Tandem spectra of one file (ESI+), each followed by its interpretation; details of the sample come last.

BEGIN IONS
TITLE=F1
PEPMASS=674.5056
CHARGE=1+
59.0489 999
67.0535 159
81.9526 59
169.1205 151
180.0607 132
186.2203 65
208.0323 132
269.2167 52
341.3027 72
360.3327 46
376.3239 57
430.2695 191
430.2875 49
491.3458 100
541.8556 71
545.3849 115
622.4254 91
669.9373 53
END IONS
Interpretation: Low-mass fragments fit 67.0535 C5H7+, 59.0489 C3H7O+. tR 604 s.

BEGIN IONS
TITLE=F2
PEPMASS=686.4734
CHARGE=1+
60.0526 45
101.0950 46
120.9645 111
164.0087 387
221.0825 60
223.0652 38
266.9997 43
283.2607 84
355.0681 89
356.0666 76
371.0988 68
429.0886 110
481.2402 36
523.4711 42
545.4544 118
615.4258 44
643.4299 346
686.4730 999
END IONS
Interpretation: Likely the lipid PE 30:0 (C35H70NO8P, [M+Na]+). (p = 0.74). tR 606 s.
Annotated peaks: 686.4730 = C35H70NNaO8P+ precursor; 643.4299 = C33H65NaO8P+; 523.4711 = C33H63O4+; 164.0087 = C2H8NNaO4P+; 101.0950 = C6H13O+

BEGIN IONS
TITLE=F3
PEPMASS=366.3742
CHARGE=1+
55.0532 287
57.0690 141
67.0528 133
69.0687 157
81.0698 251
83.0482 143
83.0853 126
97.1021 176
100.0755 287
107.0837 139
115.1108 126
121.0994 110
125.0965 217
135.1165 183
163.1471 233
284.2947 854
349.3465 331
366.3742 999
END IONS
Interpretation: Low-mass fragments fit 163.1471 C12H19+, 135.1165 C10H15+, 100.0755 C5H10NO+, 83.0853 C6H11+, 81.0698 C6H9+, 57.0690 C4H9+. tR 606 s.

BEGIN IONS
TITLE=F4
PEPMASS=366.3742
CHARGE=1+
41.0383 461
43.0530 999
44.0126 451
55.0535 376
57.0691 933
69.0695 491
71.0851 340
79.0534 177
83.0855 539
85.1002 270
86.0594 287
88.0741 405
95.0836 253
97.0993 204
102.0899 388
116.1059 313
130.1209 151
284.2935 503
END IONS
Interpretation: Ion formula probably C24H48NO+. (p = 0.86). tR 606 s.
Annotated peaks: 284.2935 = C18H38NO+; 116.1059 = C6H14NO+; 86.0594 = C4H8NO+; 85.1002 = C6H13+; 83.0855 = C6H11+; 79.0534 = C6H7+; 71.0851 = C5H11+; 69.0695 = C5H9+; 57.0691 = C4H9+; 55.0535 = C4H7+; 44.0126 = CH2NO+; 41.0383 = C3H5+

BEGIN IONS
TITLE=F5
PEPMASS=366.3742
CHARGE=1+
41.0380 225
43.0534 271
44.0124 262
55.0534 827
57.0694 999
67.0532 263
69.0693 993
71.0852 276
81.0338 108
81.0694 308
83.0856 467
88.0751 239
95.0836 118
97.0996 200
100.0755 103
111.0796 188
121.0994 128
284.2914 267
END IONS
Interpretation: Ion C24H48NO+, likely [M+H]+ of C24H47NO; structure open. (p = 0.84). tR 608 s.
Annotated peaks: 111.0796 = C7H11O+; 100.0755 = C5H10NO+; 88.0751 = C4H10NO+; 83.0856 = C6H11+; 81.0694 = C6H9+; 81.0338 = C5H5O+; 71.0852 = C5H11+; 69.0693 = C5H9+; 67.0532 = C5H7+; 57.0694 = C4H9+; 55.0534 = C4H7+; 44.0124 = CH2NO+; 43.0534 = C3H7+; 41.0380 = C3H5+

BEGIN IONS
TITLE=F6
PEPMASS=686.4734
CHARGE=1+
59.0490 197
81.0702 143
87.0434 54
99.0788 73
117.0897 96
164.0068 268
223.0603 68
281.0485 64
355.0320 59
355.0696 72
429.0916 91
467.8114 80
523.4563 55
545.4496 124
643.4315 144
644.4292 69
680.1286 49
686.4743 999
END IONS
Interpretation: Precursor loses C2H8NO4P to 545.4496. Low-mass fragments fit 87.0434 C4H7O2+, 81.0702 C6H9+, 59.0490 C3H7O+. tR 609 s.

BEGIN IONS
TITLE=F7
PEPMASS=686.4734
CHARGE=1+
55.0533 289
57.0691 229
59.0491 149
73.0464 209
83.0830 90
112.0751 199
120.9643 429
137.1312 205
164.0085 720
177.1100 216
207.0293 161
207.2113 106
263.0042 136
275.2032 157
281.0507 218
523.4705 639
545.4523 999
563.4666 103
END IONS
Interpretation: Likely the lipid PE 30:0 (C35H70NO8P, [M+Na]+). This ion alone may not settle the call. (p = 0.80). tR 609 s.
Annotated peaks: 545.4523 = C33H62NaO4+; 164.0085 = C2H8NNaO4P+; 137.1312 = C10H17+; 112.0751 = C6H10NO+; 59.0491 = C3H7O+; 57.0691 = C4H9+; 55.0533 = C4H7+

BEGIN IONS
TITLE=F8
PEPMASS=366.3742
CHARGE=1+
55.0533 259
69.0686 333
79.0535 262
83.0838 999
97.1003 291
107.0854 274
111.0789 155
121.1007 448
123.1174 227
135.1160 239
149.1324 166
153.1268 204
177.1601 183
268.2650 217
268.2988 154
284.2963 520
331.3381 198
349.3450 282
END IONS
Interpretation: The ion is C24H48NO+. (p = 0.91). tR 610 s.
Annotated peaks: 349.3450 = C24H45O+; 268.2988 = C18H38N+; 153.1268 = C10H17O+; 149.1324 = C11H17+; 135.1160 = C10H15+; 123.1174 = C9H15+; 121.1007 = C9H13+; 107.0854 = C8H11+; 97.1003 = C7H13+; 79.0535 = C6H7+; 55.0533 = C4H7+

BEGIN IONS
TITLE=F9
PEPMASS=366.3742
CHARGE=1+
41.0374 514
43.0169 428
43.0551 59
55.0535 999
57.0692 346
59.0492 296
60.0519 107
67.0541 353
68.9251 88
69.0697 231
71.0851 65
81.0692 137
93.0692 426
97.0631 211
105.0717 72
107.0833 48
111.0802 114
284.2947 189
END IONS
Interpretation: Ion C24H48NO+, likely [M+H]+ of C24H47NO; structure open. This scan alone may not settle the call. (p = 0.81). tR 610 s.
Annotated peaks: 284.2947 = C18H38NO+; 111.0802 = C7H11O+; 93.0692 = C7H9+; 81.0692 = C6H9+; 71.0851 = C5H11+; 69.0697 = C5H9+; 67.0541 = C5H7+; 59.0492 = C3H7O+; 57.0692 = C4H9+; 55.0535 = C4H7+; 43.0551 = C3H7+; 43.0169 = C2H3O+; 41.0374 = C3H5+

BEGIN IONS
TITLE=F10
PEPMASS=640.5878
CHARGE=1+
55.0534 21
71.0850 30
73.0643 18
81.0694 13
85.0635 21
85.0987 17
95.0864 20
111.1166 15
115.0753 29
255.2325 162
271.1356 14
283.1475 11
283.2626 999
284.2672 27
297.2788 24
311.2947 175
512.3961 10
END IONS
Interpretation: Ion formula probably C39H78NO5+. tR 610 s.
Annotated peaks: 311.2947 = C20H39O2+; 283.2626 = C18H35O2+

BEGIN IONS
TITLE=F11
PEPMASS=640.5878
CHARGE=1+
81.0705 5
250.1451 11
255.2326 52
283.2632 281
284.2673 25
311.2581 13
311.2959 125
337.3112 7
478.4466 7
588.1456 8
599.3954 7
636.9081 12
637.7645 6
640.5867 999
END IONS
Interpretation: Ion formula probably C39H78NO5+. tR 612 s.
Annotated peaks: 640.5867 = C39H78NO5+ precursor; 311.2581 = C19H35O3+; 283.2632 = C18H35O2+

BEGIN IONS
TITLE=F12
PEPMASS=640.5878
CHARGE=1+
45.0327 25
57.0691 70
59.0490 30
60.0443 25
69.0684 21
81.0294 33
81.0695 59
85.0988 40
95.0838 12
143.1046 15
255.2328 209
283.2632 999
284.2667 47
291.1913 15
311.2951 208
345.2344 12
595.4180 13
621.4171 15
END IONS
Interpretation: Ion formula probably C39H78NO5+. tR 612 s.
Annotated peaks: 283.2632 = C18H35O2+; 81.0695 = C6H9+; 57.0691 = C4H9+

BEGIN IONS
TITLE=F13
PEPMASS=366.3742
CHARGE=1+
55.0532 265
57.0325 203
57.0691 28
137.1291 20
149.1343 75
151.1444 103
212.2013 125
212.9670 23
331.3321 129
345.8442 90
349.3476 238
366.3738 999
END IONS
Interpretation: Ion formula probably C24H48NO+. tR 612 s.

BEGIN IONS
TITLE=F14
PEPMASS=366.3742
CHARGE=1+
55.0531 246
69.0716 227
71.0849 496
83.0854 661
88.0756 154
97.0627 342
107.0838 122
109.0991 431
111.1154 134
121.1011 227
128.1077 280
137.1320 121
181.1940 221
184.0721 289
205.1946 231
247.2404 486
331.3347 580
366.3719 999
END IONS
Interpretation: Formula candidates: C24H48NO+ (42% of fragment height). Precursor loses H2O + NH3 to 331.3347. Low-mass fragments fit 137.1320 C10H17+, 121.1011 C9H13+, 88.0756 C4H10NO+, 83.0854 C6H11+, 71.0849 C5H11+. tR 612 s.

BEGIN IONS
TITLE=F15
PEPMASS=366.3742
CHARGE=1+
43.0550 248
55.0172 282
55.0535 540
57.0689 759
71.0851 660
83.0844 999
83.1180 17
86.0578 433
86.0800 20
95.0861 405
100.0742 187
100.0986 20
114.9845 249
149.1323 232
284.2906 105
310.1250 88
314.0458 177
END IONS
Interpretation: Ion formula probably C24H48NO+. (p = 0.76). tR 612 s.
Annotated peaks: 149.1323 = C11H17+; 95.0861 = C7H11+; 83.0844 = C6H11+; 71.0851 = C5H11+; 57.0689 = C4H9+; 55.0535 = C4H7+; 55.0172 = C3H3O+; 43.0550 = C3H7+

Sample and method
Mass spectrometer: 6545 Q-TOF LC/MS
Run type: blank
Dataset: Production of fungal quinones - problems and prospects MS data
Tags: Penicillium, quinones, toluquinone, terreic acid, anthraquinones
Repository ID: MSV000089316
